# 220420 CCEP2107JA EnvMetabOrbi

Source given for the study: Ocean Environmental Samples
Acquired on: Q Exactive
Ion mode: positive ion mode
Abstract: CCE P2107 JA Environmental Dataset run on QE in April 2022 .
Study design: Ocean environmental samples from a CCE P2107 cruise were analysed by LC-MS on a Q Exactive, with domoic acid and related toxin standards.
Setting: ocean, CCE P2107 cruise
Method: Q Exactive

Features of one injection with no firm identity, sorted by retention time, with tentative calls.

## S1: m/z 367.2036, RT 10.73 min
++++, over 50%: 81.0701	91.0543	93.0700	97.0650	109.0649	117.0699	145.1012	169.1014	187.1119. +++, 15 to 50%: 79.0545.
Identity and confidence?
Low-mass fragments fit 169.1014 C13H13+, 117.0699 C9H9+, 109.0649 C7H9O+, 97.0650 C6H9O+, 93.0700 C7H9+, 91.0543 C7H7+, 81.0701 C6H9+, 79.0545 C6H7+. Possible markers: 91.0543 (benzyl or tropylium). Tentative formulas, best first: C20H32O4P+ 0.31. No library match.

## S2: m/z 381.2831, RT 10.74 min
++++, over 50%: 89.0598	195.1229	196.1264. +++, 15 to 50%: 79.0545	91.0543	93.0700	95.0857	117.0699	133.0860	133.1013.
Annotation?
Ion C22H38NO4+, likely [M+NH4]+ of C22H34O4; structure open. The selected precursor is its M+1 isotope peak. Estimated probability 0.82.

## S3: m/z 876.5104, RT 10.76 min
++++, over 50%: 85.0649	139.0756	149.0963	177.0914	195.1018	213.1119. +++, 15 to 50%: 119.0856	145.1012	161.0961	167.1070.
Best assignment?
[M+NH4]+ of C47H70O14; a weak lead is CC1=CC(C)CC2(C)CCC(O2)C23CCC(C)(CC(O2)C2OC(C)(CC2=O)C2OC4(CCCC(O4)C(C)C(=O)OC4CC(C5(O)OCCC(C)C5O)OC4C=C1)CCC2O)O3 or something close to it. Estimated probability 0.51.
Annotated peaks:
- 85.0649 = C5H9O+
- 119.0856 = C9H11+
- 139.0756 = C8H11O2+
- 149.0963 = C10H13O+
- 161.0961 = C11H13O+
- 167.1070 = C10H15O2+
- 177.0914 = C11H13O2+
- 195.1018 = C11H15O3+
- 213.1119 = C11H17O4+

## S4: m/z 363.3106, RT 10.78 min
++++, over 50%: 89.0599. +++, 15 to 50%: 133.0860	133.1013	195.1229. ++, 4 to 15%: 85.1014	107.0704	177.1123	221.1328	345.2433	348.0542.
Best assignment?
Likely 3,6,9,12-Tetraoxatetracosan-1-ol, CCCCCCCCCCCCOCCOCCOCCOCCO or a close isomer (C20H42O5, [M+H]+). Class: Organooxygen compounds. Estimated probability 0.77.
Annotated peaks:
- 85.1014 = C6H13+
- 107.0704 = C4H11O3+
- 195.1229 = C8H19O5+
Chance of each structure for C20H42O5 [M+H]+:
- 3,6,9,12-Tetraoxatetracosan-1-ol, CCCCCCCCCCCCOCCOCCOCCOCCO: 0.22
- none of these: 0.78

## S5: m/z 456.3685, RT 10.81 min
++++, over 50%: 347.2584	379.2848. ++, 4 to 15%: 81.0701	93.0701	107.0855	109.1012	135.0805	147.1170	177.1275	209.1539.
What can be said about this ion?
Best ion formula, uncertain: C26H50NO5+. This spectrum alone may not be enough to confirm it. Much of the strong signal is not assigned to this ion.

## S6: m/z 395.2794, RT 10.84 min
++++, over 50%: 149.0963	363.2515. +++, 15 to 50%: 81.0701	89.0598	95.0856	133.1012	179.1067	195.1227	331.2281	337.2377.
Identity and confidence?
Ion C23H39O5+, likely [M+H]+ of C23H38O5; structure open. Estimated probability 0.70.
Annotated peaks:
- 81.0701 = C6H9+
- 95.0856 = C7H11+
- 149.0963 = C10H13O+
- 179.1067 = C11H15O2+
- 195.1227 = C8H19O5+
- 331.2281 = C21H31O3+ loss of C2H8O2
- 337.2377 = C20H33O4+ loss of C3H6O

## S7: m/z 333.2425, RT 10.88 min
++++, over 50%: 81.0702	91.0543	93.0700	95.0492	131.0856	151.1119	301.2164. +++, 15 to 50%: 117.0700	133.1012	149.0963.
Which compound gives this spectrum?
Tentatively the lipid FA 20:5;O methyl ester (C21H32O3, [M+H]+). Estimated probability 0.82.
Annotated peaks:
- 81.0702 = C6H9+
- 91.0543 = C7H7+
- 93.0700 = C7H9+
- 95.0492 = C6H7O+
- 117.0700 = C9H9+
- 149.0963 = C10H13O+
- 151.1119 = C10H15O+
- 301.2164 = C20H29O2+ loss of CH4O

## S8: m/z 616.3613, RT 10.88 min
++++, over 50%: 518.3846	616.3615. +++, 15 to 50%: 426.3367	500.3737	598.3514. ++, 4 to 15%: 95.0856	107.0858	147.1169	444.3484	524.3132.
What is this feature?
Neutral losses: H2O to 598.3514, H3PO4 to 518.3846. Tentative formulas, best first: C31H55NO9P+ 0.87. The first would be C31H54NO9P as [M+H]+. Assuming C31H55NO9P+: main product ions: 598.3514 C31H53NO8P+, 524.3132 C28H47NO6P+, 518.3846 C31H52NO5+, 444.3484 C28H46NO3+, 426.3367 C28H44NO2+, 147.1169 C11H15+, 107.0858 C8H11+, 95.0856 C7H11+. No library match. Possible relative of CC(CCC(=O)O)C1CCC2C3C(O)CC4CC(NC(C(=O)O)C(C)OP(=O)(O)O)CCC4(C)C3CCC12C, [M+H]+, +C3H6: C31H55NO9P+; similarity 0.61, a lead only.
